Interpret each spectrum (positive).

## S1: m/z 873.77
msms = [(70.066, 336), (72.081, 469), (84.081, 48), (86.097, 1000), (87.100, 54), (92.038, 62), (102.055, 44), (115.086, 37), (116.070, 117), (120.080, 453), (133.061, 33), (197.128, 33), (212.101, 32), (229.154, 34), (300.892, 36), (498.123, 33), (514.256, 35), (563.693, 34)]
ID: Small ions: 120.080 C8H10N+, 116.070 C5H10NO2+, 86.097 C5H12N+, 72.081 C4H10N+, 70.066 C4H8N+. Possible markers: 120.080 (phenylalanine immonium), 86.097 (leucine or isoleucine immonium), 70.066 (proline immonium). No formula scored well. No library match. Observed at 686 s.

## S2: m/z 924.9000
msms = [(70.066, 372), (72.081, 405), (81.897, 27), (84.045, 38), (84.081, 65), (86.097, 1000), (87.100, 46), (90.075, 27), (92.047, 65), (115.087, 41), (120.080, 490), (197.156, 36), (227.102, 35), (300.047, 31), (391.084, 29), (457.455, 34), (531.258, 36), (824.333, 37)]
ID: Small ions: 120.080 C8H10N+, 86.097 C5H12N+, 84.081 C5H10N+, 72.081 C4H10N+, 70.066 C4H8N+. Possible markers: 120.080 (phenylalanine immonium), 86.097 (leucine or isoleucine immonium), 70.066 (proline immonium). No formula scored well. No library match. Observed at 684 s.

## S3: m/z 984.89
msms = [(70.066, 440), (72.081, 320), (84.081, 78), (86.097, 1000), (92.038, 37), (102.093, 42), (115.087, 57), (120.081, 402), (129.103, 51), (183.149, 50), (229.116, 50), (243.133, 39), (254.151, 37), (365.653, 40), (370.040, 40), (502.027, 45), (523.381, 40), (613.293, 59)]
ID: Small ions: 129.103 C6H13N2O+, 120.081 C8H10N+, 115.087 C5H11N2O+, 86.097 C5H12N+, 84.081 C5H10N+, 72.081 C4H10N+, 70.066 C4H8N+. Possible markers: 120.081 (phenylalanine immonium), 86.097 (leucine or isoleucine immonium), 70.066 (proline immonium). No formula scored well. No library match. Observed at 689 s.

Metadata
Sample origin: Nostoc punctiforme
Acquired on: Q Exactive
Study design: Nostoc punctiforme wild type and a pks2 knockout mutant were grown on nitrogen-replete (BG11) and nitrogen-free (BG110) agar. Colonies and surrounding agar were extracted to compare metabolite profiles between mutant and wild type.
Preparation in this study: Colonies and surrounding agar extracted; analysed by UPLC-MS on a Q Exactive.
Strain: ATCC 29133 (PCC 73102)
Genotype: pks2 knockout
Extract: agar surrounding colonies
Study: Nostoc punctiforme ATCC 29133
Accession: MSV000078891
